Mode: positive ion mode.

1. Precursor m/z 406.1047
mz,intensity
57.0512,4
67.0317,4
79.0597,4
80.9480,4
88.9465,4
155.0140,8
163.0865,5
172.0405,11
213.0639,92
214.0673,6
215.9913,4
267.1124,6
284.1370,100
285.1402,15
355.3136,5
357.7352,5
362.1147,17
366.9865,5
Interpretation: Ion formula probably C16H21N3NaO6S+. (p = 0.57). Observed at 27 s.
Peak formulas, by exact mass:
362.1147 C15H21N3NaO4S+ loss of CO2
284.1370 C14H19N3NaO2+ loss of C2H2O4S
213.0639 C10H10N2NaO2+ loss of C6H11NO4S
163.0865 C9H11N2O+
Structure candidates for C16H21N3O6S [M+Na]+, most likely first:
amoxicilloic acid, CC1(C)SC(C(NC(=O)C(N)c2ccc(O)cc2)C(=O)O)NC1C(=O)O: 0.45
other: 0.55

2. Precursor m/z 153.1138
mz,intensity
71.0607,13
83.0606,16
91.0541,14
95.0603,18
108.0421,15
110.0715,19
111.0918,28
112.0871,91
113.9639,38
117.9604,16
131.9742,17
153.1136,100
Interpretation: Ion formula probably C7H13N4+. (p = 0.90). Observed at 404 s.
Peak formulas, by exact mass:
153.1136 precursor
112.0871 C5H10N3+ loss of C2H3N
111.0918 C6H11N2+ loss of CH2N2
110.0715 C5H8N3+ loss of C2H5N
95.0603 C5H7N2+ loss of C2H6N2
83.0606 C4H7N2+ loss of C3H6N2
71.0607 C3H7N2+ loss of C4H6N2

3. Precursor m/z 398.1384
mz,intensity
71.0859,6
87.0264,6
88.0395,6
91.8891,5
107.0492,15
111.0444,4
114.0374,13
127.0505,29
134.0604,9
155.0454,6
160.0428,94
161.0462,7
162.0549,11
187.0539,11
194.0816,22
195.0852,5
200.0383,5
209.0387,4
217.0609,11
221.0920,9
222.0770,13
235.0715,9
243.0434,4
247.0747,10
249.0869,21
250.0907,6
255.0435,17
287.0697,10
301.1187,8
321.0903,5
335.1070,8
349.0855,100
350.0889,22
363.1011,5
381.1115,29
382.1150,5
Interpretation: Composition C17H24N3O6S+; not identified further. (p = 0.97). Observed at 137 s.
Peak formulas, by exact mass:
381.1115 C17H21N2O6S+ loss of NH3
363.1011 C17H19N2O5S+ loss of H2O + NH3
349.0855 C16H17N2O5S+ loss of CH7NO
335.1070 C16H19N2O4S+ loss of CH5NO2
321.0903 C15H17N2O4S+ loss of C2H7NO2
301.1187 C16H17N2O4+ loss of CH7NO2S
287.0697 C11H15N2O5S+ loss of C6H9NO
255.0435 C10H11N2O4S+ loss of C7H13NO2
249.0869 C12H13N2O4+ loss of C5H11NO2S
247.0747 C9H15N2O4S+ loss of C8H9NO2
243.0434 C9H11N2O4S+ loss of C8H13NO2
235.0715 C11H11N2O4+ loss of C6H13NO2S
222.0770 C11H12NO4+ loss of C6H12N2O2S
221.0920 C11H13N2O3+ loss of C6H11NO3S
217.0609 C11H9N2O3+ loss of C6H15NO3S
200.0383 C8H10NO3S+ loss of C9H14N2O3
194.0816 C10H12NO3+
162.0549 C9H8NO2+
160.0428 C6H10NO2S+
155.0454 C6H7N2O3+
134.0604 C8H8NO+
127.0505 C5H7N2O2+
114.0374 C5H8NS+
107.0492 C7H7O+
88.0395 C3H6NO2+
87.0264 C4H7S+
71.0859 C5H11+
Structure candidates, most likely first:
COC(=O)C(NC(=O)C(N)c1ccc(O)cc1)C1NC(C(=O)O)C(C)(C)S1 as [M+H]+: 0.30
COC1(NC(=O)COc2ccccc2)C(=O)N2C(C(=O)O)C(C)(C)SC21 as [M+NH4]+: 0.09
other: 0.61

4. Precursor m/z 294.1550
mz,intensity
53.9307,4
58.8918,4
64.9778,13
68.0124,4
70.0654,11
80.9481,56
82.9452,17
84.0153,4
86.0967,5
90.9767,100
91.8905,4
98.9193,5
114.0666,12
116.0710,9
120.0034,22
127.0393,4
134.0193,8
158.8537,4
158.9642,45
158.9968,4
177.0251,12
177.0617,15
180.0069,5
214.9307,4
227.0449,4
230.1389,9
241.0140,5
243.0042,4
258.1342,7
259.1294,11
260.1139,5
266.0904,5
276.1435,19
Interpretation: C12H24NO7+; most likely C12H23NO7 as [M+H]+. No structure assigned. Much of the strong signal is not assigned to this ion. Observed at 17 s.

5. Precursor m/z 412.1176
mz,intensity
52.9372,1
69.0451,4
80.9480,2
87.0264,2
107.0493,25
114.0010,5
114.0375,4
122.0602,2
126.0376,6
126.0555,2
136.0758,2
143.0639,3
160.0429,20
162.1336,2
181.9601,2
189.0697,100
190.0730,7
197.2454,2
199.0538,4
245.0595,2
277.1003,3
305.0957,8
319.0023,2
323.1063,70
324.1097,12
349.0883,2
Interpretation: Formula candidates: C17H22N3O7S+, score 0.72. If right, neutral C17H21N3O7S, [M+H]+. Under C17H22N3O7S+: assigned ions: 323.1063 C15H19N2O4S+, 305.0957 C15H17N2O3S+, 160.0429 C6H10NO2S+, 126.0376 C6H8NS+, 114.0375 C5H8NS+, 114.0010 C4H4NOS+, 107.0493 C7H7O+, 69.0451 C3H5N2+. Observed at 37 s.

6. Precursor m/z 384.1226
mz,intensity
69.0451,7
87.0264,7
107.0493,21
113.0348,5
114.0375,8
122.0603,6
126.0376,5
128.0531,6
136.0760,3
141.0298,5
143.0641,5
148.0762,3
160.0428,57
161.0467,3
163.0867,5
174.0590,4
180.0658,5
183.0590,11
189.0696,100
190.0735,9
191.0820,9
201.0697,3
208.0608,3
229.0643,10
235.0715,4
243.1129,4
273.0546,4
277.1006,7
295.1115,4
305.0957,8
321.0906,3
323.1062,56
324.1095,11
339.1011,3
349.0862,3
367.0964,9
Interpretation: [M+H]+ of C16H21N3O6S; a weak lead is amoxicilloic acid, CC1(C)SC(C(NC(=O)C(N)c2ccc(O)cc2)C(=O)O)NC1C(=O)O or something close to it. (p = 0.57). Observed at 29 s.
Peak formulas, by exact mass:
367.0964 C16H19N2O6S+ loss of NH3
323.1062 C15H19N2O4S+ loss of CH3NO2
305.0957 C15H17N2O3S+ loss of CH5NO3
277.1006 C14H17N2O2S+ loss of C2H5NO4
243.1129 C14H15N2O2+ loss of C2H7NO4S
229.0643 C9H13N2O3S+ loss of C7H9NO3
191.0820 C10H11N2O2+ loss of C6H11NO4S
183.0590 C8H11N2OS+
180.0658 C9H10NO3+
174.0590 C7H12NO2S+
163.0867 C9H11N2O+
160.0428 C6H10NO2S+
143.0641 C6H11N2S+
141.0298 C5H5N2O3+
128.0531 C6H10NS+
126.0376 C6H8NS+
122.0603 C7H8NO+
114.0375 C5H8NS+
113.0348 C4H5N2O2+
107.0493 C7H7O+
87.0264 C4H7S+
69.0451 C3H5N2+
Structure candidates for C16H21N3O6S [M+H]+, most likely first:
amoxicilloic acid, CC1(C)SC(C(NC(=O)C(N)c2ccc(O)cc2)C(=O)O)NC1C(=O)O: 0.57
other: 0.43

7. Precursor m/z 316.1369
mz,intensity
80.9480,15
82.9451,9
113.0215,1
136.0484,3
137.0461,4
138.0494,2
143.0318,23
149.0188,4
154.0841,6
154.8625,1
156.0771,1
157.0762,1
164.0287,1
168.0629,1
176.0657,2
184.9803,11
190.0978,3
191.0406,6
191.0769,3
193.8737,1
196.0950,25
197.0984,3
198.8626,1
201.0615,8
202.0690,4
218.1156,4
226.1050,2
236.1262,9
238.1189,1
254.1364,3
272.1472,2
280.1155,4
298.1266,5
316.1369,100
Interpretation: [M+Na]+ of C12H23NO7; probably CC(C)CC(NC(C=O)C(O)C(O)C(O)CO)C(=O)O or a near isomer. (p = 0.73). Observed at 22 s.
Peak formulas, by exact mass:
316.1369 precursor
298.1266 C12H21NNaO6+ loss of H2O
272.1472 C11H23NNaO5+ loss of CO2
254.1364 C11H21NNaO4+ loss of CH2O3
236.1262 C11H19NNaO3+ loss of CH4O4
226.1050 C9H17NNaO4+ loss of C3H6O3
202.0690 C6H13NNaO5+ loss of C6H10O2
196.0950 C8H15NNaO3+ loss of C4H8O4
168.0629 C6H11NNaO3+ loss of C6H12O4
154.0841 C6H13NNaO2+ loss of C6H10O5
143.0318 C4H8NaO4+ loss of C8H15NO3
113.0215 C3H6NaO3+
Structure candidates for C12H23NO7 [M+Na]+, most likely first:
CC(C)CC(NC(C=O)C(O)C(O)C(O)CO)C(=O)O: 0.24
CCC(C)C(NC(C=O)C(O)C(O)C(O)CO)C(=O)O (in silico): 0.04
other: 0.72

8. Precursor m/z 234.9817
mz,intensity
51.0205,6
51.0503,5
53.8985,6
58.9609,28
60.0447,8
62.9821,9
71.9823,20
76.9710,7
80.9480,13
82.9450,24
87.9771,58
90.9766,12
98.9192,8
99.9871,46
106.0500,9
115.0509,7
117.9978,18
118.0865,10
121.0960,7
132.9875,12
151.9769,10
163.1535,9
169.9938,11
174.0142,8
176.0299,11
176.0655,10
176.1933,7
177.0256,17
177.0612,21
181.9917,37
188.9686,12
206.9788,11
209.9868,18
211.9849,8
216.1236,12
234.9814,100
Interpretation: No annotation. Observed at 19 s.

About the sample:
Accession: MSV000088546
